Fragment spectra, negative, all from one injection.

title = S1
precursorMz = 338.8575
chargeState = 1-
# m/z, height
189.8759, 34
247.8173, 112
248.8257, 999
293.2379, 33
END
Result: Likely inorganic or metal-containing ion. Estimated probability 0.65. Retention 38.6 min. Collision energy 21.5.

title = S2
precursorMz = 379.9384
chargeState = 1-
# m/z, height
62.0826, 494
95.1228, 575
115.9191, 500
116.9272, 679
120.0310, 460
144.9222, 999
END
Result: Likely inorganic or metal-containing ion. This scan alone may not settle the call. Estimated probability 0.78. Retention 38.6 min. Collision energy 21.5.

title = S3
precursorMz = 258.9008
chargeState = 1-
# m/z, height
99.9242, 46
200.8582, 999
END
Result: Likely inorganic or metal-containing ion. This scan alone may not settle the call. Estimated probability 0.78. Retention 38.6 min. Collision energy 21.5.

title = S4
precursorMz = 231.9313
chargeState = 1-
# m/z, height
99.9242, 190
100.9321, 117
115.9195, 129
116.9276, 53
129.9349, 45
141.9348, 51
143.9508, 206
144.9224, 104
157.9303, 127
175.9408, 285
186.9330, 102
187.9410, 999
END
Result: Likely inorganic or metal-containing ion. Estimated probability 0.80. Retention 38.6 min. Collision energy 21.5.

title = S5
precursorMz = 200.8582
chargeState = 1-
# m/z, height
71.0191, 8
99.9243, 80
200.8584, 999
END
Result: Likely inorganic or metal-containing ion. This scan alone may not settle the call. Estimated probability 0.78. Retention 38.7 min. Collision energy 21.5.

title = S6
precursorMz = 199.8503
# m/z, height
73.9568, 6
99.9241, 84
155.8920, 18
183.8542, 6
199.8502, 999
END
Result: Likely inorganic or metal-containing ion. Estimated probability 0.65. Retention 38.7 min. Collision energy 21.5.

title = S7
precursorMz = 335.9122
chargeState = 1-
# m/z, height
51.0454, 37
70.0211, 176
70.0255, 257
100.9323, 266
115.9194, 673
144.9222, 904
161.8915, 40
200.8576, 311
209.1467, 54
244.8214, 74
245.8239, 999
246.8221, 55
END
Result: Likely inorganic or metal-containing ion. Estimated probability 0.80. Retention 38.7 min. Collision energy 21.5.

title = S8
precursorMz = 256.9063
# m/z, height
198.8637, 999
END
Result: Likely inorganic or metal-containing ion. This scan alone may not settle the call. Estimated probability 0.78. Retention 38.7 min. Collision energy 21.5.

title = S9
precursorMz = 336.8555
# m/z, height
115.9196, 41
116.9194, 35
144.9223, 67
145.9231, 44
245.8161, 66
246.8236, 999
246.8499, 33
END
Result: Likely inorganic or metal-containing ion. This scan alone may not settle the call. Estimated probability 0.78. Retention 38.7 min. Collision energy 21.5.

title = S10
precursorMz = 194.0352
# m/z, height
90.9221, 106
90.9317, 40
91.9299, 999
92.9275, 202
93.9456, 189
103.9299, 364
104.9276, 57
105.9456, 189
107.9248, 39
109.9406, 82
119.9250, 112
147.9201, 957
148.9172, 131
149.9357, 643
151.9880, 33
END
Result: Likely inorganic or metal-containing ion. Estimated probability 0.80. The spectrum may be mixed. Retention 38.7 min. Collision energy 21.5.

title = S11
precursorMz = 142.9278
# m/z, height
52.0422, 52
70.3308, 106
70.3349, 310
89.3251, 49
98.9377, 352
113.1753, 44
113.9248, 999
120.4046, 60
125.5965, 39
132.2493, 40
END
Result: Likely inorganic or metal-containing ion. This scan alone may not settle the call. Estimated probability 0.78. Retention 38.7 min. Collision energy 21.5.

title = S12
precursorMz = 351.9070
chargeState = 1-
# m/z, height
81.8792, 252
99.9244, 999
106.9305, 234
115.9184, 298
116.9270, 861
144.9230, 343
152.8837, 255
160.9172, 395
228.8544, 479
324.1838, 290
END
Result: Likely inorganic or metal-containing ion. Estimated probability 0.80. Retention 38.7 min. Collision energy 21.5.

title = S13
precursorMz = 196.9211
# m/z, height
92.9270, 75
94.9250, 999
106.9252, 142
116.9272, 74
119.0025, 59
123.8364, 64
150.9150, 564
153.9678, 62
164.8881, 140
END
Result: Likely inorganic or metal-containing ion. This scan alone may not settle the call. Estimated probability 0.78. Retention 38.7 min. Collision energy 21.5.

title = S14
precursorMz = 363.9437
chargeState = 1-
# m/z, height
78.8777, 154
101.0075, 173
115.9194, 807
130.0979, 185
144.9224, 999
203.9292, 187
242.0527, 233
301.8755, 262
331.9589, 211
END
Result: Likely inorganic or metal-containing ion. Estimated probability 0.65. Retention 38.7 min. Collision energy 21.5.

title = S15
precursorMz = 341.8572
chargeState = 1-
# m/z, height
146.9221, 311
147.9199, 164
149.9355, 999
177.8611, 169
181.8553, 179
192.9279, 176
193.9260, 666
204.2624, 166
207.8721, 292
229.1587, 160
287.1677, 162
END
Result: Likely inorganic or metal-containing ion. Estimated probability 0.80. Retention 38.7 min. Collision energy 21.5.

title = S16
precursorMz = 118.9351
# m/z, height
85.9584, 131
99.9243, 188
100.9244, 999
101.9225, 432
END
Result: Likely inorganic or metal-containing ion. This scan alone may not settle the call. Estimated probability 0.78. The spectrum may be mixed. Retention 38.8 min. Collision energy 21.5.

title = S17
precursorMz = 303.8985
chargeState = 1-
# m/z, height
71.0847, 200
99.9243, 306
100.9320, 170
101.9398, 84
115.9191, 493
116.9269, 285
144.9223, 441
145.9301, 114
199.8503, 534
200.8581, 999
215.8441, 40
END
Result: Likely inorganic or metal-containing ion. Estimated probability 0.80. Retention 38.8 min. Collision energy 21.5.

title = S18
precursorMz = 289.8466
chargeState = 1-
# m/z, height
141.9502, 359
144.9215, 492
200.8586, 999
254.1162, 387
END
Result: Likely inorganic or metal-containing ion. Estimated probability 0.65. Retention 38.8 min. Collision energy 21.5.

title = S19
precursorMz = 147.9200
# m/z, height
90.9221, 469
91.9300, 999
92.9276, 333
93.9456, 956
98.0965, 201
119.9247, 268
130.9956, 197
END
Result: Likely inorganic or metal-containing ion. Estimated probability 0.80. Retention 38.9 min. Collision energy 21.5.

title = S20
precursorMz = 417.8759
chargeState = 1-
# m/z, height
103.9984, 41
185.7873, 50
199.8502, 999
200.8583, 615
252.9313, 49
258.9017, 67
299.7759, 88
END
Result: Likely inorganic or metal-containing ion. Estimated probability 0.80. Retention 38.9 min. Collision energy 21.5.

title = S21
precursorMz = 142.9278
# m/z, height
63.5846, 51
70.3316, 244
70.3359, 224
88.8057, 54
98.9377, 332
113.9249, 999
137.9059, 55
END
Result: Likely inorganic or metal-containing ion. This scan alone may not settle the call. Estimated probability 0.78. Retention 38.9 min. Collision energy 21.5.

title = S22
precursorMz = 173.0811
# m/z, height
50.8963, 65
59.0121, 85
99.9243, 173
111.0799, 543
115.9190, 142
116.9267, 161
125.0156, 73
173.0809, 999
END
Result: Likely inorganic or metal-containing ion. This scan alone may not settle the call. Estimated probability 0.78. Retention 38.9 min. Collision energy 21.5.

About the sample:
Sample origin: Solanum lycopersicum
MS platform: Thermo Q Exactive Plus Orbitrap
Sample: strain: Moneymaker; method: C30 reversed phase, negative mode; extract: isopropanol/chloroform/methanol lipid extraction; material: roots; treatment: hypoxia (48 h waterlogging); chromatography: Reversed phase; Thermo Accucore C30 (150 x 2.1mm,2.6um)
Project: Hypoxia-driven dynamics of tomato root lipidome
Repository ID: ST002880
